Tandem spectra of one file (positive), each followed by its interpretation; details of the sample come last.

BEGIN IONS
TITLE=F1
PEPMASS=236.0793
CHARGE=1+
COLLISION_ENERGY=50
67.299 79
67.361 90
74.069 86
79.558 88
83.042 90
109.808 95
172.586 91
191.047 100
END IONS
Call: Composition C9H15KN3O2+; not identified further. Another ion of the same compound would help confirm this. Much of the strong signal is not assigned to this ion. Observed at 10.7 min.

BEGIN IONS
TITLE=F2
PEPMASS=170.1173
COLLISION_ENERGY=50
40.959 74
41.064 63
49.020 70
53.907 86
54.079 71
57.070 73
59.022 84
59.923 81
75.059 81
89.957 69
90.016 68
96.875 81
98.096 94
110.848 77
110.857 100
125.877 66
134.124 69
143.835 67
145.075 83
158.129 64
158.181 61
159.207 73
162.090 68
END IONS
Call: Best ion formula, uncertain: C9H16NO2+. This scan alone may not settle the call. Much of the strong signal is not assigned to this ion. Observed at 10.7 min.

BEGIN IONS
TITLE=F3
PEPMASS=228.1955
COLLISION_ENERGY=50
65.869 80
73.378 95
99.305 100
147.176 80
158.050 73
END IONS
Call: Composition C13H26NO2+; not identified further. This scan alone may not settle the call. Much of the strong signal is not assigned to this ion. Observed at 10.7 min.

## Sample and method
Instrument: Thermo Orbitrap Exploris 240
Run type: pooled QC
Sample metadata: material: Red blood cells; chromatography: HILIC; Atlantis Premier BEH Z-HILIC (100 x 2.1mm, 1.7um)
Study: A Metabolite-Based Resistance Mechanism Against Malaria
